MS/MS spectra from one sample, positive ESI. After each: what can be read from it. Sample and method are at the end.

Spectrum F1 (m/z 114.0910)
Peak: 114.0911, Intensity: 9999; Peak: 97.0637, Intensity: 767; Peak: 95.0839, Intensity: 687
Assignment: Ion formula C6H12NO+; adduct and structure open. A better scan would help confirm this. tR 0.9 min.

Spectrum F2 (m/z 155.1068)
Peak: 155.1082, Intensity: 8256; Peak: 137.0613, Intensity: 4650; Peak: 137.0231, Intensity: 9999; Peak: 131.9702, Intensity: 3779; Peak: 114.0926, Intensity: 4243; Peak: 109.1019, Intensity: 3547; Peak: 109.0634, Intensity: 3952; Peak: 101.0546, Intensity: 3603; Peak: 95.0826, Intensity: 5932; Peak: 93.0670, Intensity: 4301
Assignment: Neutral losses: CH2O2 to 109.1019. By mass alone: 109.1019 C8H13+. tR 0.9 min.

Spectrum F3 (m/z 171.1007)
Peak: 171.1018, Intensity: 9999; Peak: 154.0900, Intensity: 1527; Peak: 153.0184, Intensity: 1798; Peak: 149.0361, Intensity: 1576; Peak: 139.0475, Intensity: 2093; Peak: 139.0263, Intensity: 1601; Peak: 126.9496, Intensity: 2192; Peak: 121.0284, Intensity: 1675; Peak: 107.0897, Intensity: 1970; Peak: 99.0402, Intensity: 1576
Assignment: Ion formula probably C9H15O3+. A better scan would help confirm this. Much of the strong signal is not assigned to this ion. tR 0.9 min.

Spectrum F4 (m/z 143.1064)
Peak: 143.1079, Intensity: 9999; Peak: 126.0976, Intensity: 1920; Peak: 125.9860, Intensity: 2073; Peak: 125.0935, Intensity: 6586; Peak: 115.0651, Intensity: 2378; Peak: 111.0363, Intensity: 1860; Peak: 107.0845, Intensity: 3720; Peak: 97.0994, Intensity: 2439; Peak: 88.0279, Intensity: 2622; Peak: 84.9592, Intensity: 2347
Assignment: Ion formula C8H15O2+; adduct and structure open. tR 0.9 min.

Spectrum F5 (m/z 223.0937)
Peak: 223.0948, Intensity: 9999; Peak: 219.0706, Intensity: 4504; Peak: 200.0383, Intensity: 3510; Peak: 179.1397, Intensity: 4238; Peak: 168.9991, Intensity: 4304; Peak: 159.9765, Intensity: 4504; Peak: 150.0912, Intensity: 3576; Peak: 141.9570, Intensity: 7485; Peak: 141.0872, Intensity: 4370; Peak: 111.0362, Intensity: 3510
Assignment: Ion formula probably C10H16NaO4+. A better scan would help confirm this. Much of the strong signal is not assigned to this ion. tR 1.1 min.

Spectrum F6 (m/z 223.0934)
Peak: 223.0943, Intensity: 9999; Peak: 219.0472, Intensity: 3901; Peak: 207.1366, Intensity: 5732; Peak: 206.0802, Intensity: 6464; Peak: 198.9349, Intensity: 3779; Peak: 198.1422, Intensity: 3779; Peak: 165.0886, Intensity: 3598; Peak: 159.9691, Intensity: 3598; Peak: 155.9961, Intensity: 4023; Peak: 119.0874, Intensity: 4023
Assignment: Ion formula probably C10H16NaO4+. A better scan would help confirm this. Much of the strong signal is not assigned to this ion. tR 1.0 min.

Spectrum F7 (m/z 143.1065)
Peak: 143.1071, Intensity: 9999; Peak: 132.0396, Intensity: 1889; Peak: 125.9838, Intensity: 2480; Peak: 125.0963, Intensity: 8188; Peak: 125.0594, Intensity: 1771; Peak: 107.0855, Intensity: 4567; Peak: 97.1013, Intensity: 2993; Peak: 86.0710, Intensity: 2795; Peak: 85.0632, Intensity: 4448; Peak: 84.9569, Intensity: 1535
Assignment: Ion formula C8H15O2+; adduct and structure open. A better scan would help confirm this. tR 0.9 min.

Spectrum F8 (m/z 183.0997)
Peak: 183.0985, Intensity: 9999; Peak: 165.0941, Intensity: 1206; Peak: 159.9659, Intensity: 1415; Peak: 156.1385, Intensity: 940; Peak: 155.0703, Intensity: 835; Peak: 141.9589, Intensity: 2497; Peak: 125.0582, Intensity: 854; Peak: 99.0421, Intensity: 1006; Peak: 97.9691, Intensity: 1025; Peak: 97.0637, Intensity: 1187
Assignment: Ion formula probably C8H16NaO3+. tR 0.8 min.

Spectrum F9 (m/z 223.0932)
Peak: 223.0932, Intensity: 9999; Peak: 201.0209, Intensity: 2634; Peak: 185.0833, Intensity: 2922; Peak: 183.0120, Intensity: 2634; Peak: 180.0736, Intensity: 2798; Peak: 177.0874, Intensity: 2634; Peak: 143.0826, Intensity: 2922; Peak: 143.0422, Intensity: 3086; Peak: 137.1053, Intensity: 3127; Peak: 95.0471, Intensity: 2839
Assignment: Ion formula probably C10H16NaO4+. A better scan would help confirm this. Much of the strong signal is not assigned to this ion. tR 1.1 min.

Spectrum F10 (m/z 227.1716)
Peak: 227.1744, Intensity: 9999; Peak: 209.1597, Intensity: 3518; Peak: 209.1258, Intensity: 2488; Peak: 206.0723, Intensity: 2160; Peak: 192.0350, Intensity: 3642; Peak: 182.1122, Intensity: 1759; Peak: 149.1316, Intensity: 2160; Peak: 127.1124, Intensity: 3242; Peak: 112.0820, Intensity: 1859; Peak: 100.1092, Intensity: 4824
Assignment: Neutral losses: H2O to 209.1597. tR 1.2 min.

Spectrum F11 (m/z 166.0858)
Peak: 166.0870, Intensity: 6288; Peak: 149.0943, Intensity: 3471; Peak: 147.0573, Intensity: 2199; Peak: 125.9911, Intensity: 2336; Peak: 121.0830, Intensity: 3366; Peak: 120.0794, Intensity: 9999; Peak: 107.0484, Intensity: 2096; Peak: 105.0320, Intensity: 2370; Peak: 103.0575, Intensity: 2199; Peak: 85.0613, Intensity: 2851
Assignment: Ion formula C9H12NO2+; adduct and structure open. Much of the strong signal is not assigned to this ion. tR 0.9 min.

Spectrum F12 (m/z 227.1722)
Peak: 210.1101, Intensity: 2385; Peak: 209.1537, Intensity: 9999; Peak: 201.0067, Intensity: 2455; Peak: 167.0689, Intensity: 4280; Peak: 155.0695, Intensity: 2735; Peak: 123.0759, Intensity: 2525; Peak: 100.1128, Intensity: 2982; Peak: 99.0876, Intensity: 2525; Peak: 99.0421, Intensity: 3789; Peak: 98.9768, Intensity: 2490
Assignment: By mass alone: 100.1128 C6H14N+. tR 1.1 min.

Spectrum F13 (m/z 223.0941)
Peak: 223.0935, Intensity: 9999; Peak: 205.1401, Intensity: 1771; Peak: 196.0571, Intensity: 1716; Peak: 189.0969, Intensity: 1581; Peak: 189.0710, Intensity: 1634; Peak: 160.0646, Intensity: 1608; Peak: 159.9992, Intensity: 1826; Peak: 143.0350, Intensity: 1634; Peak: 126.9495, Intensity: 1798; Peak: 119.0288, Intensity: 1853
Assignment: Ion formula probably C10H16NaO4+. A better scan would help confirm this. Much of the strong signal is not assigned to this ion. tR 1.0 min.

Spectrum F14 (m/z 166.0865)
Peak: 166.0871, Intensity: 6357 (precursor); Peak: 149.0574, Intensity: 857; Peak: 144.0472, Intensity: 557; Peak: 133.0442, Intensity: 498; Peak: 126.0394, Intensity: 527; Peak: 123.0799, Intensity: 740 (C8H11O+ loss of HNCO); Peak: 121.0823, Intensity: 1560; Peak: 120.0808, Intensity: 9999 (C8H10N+ loss of CH2O2); Peak: 107.0508, Intensity: 630; Peak: 93.0669, Intensity: 813
Assignment: Likely formula C9H11NO2 ([M+H]+, ion C9H12NO2+). tR 0.8 min.
Possible structures (probability): Cinnamic acid, O=C(O)C=Cc1ccccc1 as [M+NH4]+ 0.09; Phenylalanine, NC(Cc1ccccc1)C(=O)O as [M+H]+ 0.06; not listed 0.85

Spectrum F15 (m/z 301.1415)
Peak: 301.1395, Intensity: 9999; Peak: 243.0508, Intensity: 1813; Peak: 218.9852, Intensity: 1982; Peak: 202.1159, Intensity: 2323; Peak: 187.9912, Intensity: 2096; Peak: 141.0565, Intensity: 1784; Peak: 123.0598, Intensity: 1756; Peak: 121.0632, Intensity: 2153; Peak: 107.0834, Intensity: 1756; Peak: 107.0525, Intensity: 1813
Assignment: Ion formula probably C16H22NaO4+. A better scan would help confirm this. Much of the strong signal is not assigned to this ion. tR 0.8 min.

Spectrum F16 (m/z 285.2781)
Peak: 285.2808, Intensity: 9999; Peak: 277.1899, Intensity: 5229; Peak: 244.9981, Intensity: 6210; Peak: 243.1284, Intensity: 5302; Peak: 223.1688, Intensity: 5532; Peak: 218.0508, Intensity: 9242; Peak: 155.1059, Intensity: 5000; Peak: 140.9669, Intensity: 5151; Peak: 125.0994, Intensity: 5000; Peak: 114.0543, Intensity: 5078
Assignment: Ion formula probably C18H37O2+. A better scan would help confirm this. Much of the strong signal is not assigned to this ion. tR 1.1 min.

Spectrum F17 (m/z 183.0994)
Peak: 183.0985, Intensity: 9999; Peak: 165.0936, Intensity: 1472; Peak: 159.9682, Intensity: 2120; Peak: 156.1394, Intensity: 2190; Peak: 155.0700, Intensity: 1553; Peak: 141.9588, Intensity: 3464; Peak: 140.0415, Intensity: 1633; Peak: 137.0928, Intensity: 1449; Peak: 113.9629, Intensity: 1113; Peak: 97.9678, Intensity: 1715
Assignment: Ion formula probably C6H11N6O+. A better scan would help confirm this. Much of the strong signal is not assigned to this ion. tR 0.8 min.

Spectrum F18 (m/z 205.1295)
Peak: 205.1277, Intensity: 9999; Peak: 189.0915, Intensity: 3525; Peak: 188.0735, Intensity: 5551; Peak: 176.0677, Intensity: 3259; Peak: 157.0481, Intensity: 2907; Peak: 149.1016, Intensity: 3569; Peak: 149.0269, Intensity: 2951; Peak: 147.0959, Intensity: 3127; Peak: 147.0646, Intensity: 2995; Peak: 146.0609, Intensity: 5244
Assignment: Not annotated. tR 1.0 min.

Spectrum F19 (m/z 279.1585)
Peak: 279.1586, Intensity: 1113 (precursor); Peak: 263.1379, Intensity: 452; Peak: 245.0480, Intensity: 490; Peak: 243.1546, Intensity: 579; Peak: 206.0876, Intensity: 649; Peak: 205.0851, Intensity: 2086 (C12H13O3+ loss of C4H10O); Peak: 200.0554, Intensity: 503; Peak: 190.9661, Intensity: 560; Peak: 150.0287, Intensity: 1043; Peak: 149.0229, Intensity: 9999 (C8H5O3+ loss of C8H18O)
Assignment: [M+H]+ of C16H22O4; a weak lead is Dibutyl phthalate, CCCCOC(=O)c1ccccc1C(=O)OCCCC or something close to it. tR 0.9 min.
Possible structures for C16H22O4 [M+H]+ (probability): Dibutyl phthalate, CCCCOC(=O)c1ccccc1C(=O)OCCCC 0.32; Butyl isobutyl phthalate, CCCCOC(=O)c1ccccc1C(=O)OCC(C)C 0.11; Diisobutyl phthalate, CC(C)COC(=O)c1ccccc1C(=O)OCC(C)C 0.03; not listed 0.54

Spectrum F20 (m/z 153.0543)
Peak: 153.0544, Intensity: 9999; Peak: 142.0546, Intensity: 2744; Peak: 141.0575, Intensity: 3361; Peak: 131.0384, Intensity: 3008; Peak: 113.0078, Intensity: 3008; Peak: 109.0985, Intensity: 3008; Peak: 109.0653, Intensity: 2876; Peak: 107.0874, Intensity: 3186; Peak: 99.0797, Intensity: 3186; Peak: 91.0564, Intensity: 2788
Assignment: Ion formula probably C8H9O3+. Much of the strong signal is not assigned to this ion. tR 1.0 min.

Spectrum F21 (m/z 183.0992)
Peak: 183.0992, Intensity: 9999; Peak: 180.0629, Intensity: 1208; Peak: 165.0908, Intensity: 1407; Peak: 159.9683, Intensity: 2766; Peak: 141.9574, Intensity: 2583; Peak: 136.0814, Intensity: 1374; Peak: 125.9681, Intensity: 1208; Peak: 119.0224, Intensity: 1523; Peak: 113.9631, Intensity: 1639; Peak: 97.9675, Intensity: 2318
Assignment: Ion formula probably C6H11N6O+. A better scan would help confirm this. Much of the strong signal is not assigned to this ion. tR 0.8 min.

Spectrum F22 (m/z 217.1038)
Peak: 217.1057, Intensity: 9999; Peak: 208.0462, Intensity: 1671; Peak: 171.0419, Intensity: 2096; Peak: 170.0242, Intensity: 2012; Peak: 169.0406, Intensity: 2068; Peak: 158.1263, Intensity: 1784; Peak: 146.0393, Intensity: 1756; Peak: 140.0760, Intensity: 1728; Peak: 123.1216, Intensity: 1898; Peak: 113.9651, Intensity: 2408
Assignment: No annotation. tR 0.8 min.

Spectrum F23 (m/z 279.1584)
Peak: 279.1551, Intensity: 690; Peak: 268.0743, Intensity: 832; Peak: 262.1378, Intensity: 659; Peak: 217.1123, Intensity: 679; Peak: 205.0862, Intensity: 2069 (C12H13O3+ loss of C4H10O); Peak: 196.7871, Intensity: 760; Peak: 155.1058, Intensity: 690 (C9H15O2+ loss of C7H8O2); Peak: 150.0262, Intensity: 1146; Peak: 149.0230, Intensity: 9999 (C8H5O3+ loss of C8H18O); Peak: 139.0496, Intensity: 781
Assignment: [M+H]+ of C16H22O4; a weak lead is Dibutyl phthalate, CCCCOC(=O)c1ccccc1C(=O)OCCCC or something close to it. tR 0.8 min.
Possible structures for C16H22O4 [M+H]+ (probability): Dibutyl phthalate, CCCCOC(=O)c1ccccc1C(=O)OCCCC 0.24; Diisobutyl phthalate, CC(C)COC(=O)c1ccccc1C(=O)OCC(C)C 0.04; not listed 0.72

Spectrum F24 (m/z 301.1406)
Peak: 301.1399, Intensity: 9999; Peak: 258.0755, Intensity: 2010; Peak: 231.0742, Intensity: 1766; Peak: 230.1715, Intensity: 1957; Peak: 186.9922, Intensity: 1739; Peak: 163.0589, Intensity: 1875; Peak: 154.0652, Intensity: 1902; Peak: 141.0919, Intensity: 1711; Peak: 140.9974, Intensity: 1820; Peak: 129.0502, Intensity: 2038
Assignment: Ion formula probably C16H22NaO4+. A better scan would help confirm this. Much of the strong signal is not assigned to this ion. tR 0.8 min.

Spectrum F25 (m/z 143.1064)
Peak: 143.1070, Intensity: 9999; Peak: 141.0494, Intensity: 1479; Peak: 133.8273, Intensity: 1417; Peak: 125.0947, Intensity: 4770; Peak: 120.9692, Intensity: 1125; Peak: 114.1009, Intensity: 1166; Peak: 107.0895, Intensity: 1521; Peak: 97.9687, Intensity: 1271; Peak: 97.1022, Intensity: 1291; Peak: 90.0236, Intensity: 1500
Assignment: Ion formula C8H15O2+; adduct and structure open. tR 0.8 min.

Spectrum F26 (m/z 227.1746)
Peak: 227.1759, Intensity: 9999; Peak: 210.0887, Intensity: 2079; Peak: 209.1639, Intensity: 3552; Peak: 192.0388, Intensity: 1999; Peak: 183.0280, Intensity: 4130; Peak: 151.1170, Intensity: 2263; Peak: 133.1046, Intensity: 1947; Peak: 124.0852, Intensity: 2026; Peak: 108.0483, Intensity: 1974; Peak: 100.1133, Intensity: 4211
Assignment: Ion formula probably C12H23N2O2+. The call may need more than this one scan. Much of the strong signal is not assigned to this ion. tR 0.8 min.

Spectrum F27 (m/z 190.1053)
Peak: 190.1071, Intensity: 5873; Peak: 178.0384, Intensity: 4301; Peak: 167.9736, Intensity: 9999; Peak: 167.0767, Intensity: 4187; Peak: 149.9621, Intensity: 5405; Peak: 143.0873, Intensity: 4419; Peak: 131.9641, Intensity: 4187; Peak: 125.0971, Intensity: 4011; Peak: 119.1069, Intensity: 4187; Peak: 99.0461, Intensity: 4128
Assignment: By mass alone: 119.1069 C6H15O2+. tR 1.0 min.

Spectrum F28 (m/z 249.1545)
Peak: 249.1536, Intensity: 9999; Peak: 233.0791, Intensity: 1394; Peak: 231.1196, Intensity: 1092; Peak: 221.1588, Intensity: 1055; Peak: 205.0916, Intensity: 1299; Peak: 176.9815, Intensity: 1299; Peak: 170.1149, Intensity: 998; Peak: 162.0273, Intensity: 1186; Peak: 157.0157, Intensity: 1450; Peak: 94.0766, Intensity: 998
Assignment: Neutral losses: CO to 221.1588. tR 0.8 min.

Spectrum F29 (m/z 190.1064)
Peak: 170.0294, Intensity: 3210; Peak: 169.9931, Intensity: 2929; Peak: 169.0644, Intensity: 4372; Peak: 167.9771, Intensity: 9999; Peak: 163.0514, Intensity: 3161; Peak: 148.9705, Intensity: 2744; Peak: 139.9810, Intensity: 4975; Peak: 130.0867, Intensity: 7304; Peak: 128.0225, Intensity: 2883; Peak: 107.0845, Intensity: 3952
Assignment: Ion formula C8H16NO4+; adduct and structure open. A better scan would help confirm this. Much of the strong signal is not assigned to this ion. tR 1.1 min.

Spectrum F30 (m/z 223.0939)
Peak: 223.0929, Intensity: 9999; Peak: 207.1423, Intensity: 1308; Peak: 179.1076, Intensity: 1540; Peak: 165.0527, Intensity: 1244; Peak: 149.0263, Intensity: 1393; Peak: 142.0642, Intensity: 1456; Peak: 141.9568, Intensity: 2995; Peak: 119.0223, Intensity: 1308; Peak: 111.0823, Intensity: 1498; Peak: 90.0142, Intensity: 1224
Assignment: Ion formula probably C10H16NaO4+. A better scan would help confirm this. tR 1.2 min.

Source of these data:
Listed for the study as a whole: Homo sapiens, environmental samples
Mass spectrometer: maXis
Preparation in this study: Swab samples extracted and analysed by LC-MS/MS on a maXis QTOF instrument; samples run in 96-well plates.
Sample: material: house wall surface
Study: Amazon skin and environmental samples
Accession: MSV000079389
